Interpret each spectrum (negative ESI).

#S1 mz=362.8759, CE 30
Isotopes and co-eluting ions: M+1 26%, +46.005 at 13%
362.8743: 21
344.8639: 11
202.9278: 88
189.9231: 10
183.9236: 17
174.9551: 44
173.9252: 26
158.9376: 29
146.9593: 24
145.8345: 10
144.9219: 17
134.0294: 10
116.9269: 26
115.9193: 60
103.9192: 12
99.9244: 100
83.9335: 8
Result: Likely inorganic or metal-containing ion. Confidence 0.80. Retention time: 161 s.

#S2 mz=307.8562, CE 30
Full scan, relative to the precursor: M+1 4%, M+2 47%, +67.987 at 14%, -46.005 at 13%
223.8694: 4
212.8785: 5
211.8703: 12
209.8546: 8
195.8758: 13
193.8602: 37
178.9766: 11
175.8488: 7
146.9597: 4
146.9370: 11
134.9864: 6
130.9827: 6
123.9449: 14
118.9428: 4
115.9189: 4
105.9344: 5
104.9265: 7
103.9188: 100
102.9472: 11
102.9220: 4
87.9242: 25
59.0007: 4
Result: Likely inorganic or metal-containing ion. Confidence 0.80. Retention time: 161 s.

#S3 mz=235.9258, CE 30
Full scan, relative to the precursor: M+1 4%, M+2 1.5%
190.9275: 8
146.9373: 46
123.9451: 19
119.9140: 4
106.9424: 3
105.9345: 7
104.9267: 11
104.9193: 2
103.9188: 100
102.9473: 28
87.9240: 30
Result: Likely inorganic or metal-containing ion. Confidence 0.80. Retention time: 158 s.

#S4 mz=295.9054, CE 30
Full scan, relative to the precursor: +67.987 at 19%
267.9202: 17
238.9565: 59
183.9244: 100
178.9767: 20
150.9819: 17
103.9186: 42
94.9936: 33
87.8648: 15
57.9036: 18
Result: Likely inorganic or metal-containing ion. Confidence 0.80. Retention time: 199 s.

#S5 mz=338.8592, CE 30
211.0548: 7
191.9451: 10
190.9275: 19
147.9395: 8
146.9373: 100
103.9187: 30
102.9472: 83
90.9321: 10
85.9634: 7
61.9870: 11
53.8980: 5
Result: Likely inorganic or metal-containing ion. Confidence 0.80. Retention time: 180 s.

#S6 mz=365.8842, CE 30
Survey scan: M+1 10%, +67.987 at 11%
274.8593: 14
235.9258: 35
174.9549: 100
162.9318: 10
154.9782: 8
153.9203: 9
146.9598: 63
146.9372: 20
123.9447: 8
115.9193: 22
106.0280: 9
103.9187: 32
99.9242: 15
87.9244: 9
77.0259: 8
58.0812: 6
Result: Likely inorganic or metal-containing ion. Confidence 0.80. Retention time: 182 s.

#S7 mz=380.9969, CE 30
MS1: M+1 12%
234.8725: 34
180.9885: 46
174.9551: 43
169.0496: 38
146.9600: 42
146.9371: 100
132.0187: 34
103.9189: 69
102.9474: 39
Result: Likely inorganic or metal-containing ion. Confidence 0.80. Retention time: 178 s.

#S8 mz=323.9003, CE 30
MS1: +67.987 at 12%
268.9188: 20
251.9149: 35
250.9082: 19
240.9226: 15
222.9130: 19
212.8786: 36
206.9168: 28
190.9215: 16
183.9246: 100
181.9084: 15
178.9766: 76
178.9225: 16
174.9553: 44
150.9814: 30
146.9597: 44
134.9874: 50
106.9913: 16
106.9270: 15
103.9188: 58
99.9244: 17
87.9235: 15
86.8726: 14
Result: Likely inorganic or metal-containing ion. Confidence 0.80. Retention time: 227 s.

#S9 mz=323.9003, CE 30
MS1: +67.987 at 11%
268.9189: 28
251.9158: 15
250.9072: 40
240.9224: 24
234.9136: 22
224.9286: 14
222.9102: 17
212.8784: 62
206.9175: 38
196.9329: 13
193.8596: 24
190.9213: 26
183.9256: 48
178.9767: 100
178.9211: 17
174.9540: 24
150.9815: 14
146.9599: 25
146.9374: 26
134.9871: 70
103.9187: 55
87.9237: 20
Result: Likely inorganic or metal-containing ion. Confidence 0.80. Retention time: 161 s.

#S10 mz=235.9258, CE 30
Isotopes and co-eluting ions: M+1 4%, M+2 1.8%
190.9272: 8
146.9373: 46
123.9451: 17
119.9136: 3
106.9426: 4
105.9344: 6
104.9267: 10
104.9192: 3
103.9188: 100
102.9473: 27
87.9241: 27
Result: Likely inorganic or metal-containing ion. Confidence 0.80. Retention time: 208 s.

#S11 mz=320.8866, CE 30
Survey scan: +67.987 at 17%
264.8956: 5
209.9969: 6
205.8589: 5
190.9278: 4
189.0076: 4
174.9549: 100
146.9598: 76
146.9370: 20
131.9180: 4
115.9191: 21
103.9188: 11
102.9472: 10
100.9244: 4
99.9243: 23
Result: Likely inorganic or metal-containing ion. Confidence 0.80. Retention time: 165 s.

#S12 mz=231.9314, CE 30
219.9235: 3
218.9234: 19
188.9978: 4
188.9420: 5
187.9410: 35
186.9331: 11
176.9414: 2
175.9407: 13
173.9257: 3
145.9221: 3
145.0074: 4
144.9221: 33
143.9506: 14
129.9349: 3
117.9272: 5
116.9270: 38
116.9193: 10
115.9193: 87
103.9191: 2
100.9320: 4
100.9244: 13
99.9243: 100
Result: Likely inorganic or metal-containing ion. Confidence 0.80. Retention time: 158 s.

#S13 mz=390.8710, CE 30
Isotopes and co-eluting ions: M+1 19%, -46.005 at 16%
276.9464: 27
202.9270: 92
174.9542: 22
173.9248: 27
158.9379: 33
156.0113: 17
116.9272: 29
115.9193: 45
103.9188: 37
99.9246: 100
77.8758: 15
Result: Likely inorganic or metal-containing ion. Confidence 0.80. Retention time: 163 s.

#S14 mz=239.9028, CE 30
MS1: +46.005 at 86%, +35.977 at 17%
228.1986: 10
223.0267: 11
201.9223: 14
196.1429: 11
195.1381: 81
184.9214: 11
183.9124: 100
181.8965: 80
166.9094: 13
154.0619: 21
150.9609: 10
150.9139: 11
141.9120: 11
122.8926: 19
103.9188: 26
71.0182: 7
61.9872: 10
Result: Likely inorganic or metal-containing ion. Confidence 0.80. Retention time: 213 s.

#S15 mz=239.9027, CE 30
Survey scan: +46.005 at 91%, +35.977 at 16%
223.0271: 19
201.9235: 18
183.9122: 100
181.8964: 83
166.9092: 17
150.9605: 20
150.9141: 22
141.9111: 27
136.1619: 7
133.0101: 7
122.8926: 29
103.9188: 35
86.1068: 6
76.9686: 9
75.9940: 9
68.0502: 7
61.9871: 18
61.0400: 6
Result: Likely inorganic or metal-containing ion. Confidence 0.80. Retention time: 163 s.

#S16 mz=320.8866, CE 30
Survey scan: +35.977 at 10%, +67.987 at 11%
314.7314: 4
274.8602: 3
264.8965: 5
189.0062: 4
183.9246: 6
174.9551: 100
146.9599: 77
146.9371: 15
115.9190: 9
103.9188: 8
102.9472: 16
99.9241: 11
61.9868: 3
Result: Likely inorganic or metal-containing ion. Confidence 0.80. Retention time: 215 s.

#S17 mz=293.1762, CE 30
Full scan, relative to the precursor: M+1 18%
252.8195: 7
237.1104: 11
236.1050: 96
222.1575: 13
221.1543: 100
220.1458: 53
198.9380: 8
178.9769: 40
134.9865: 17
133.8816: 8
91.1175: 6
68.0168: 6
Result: Ion formula C17H25O4-; adduct and structure open. This scan alone may not settle the call. Retention time: 215 s.

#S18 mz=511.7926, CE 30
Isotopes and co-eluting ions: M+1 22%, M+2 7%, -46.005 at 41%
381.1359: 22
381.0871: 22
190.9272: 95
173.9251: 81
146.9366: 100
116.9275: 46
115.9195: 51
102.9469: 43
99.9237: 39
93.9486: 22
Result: Likely inorganic or metal-containing ion. Confidence 0.80. Retention time: 208 s.

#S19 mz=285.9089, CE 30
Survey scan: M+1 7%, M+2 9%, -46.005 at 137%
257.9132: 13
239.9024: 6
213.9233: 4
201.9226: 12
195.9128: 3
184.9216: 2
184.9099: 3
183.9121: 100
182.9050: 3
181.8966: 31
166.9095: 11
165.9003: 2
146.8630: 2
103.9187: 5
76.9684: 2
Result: Likely inorganic or metal-containing ion. Confidence 0.80. Retention time: 180 s.

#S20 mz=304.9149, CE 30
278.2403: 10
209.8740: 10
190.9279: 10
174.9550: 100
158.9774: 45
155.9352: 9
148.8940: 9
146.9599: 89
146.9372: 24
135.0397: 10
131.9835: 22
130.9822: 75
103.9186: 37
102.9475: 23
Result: Likely inorganic or metal-containing ion. Confidence 0.80. Retention time: 219 s.

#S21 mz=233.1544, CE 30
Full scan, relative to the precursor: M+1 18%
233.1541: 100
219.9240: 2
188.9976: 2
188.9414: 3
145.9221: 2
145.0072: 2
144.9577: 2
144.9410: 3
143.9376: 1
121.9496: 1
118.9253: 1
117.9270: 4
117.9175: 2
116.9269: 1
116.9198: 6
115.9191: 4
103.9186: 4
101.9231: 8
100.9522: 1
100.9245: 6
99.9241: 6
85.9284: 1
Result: Likely inorganic or metal-containing ion. Confidence 0.80. Retention time: 158 s.

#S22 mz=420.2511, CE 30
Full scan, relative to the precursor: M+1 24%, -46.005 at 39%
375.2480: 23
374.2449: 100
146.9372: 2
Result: Formula candidates: C22H34N3O5- (54% of fragment height). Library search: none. Retention time: 171 s.

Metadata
Species named by the depositors: Reticulitermes speratus
Mass spectrometer: Q Exactive
Sample: isolate: QF_MT552; tissue: Queen food; organism: Reticulitermes speratus
Repository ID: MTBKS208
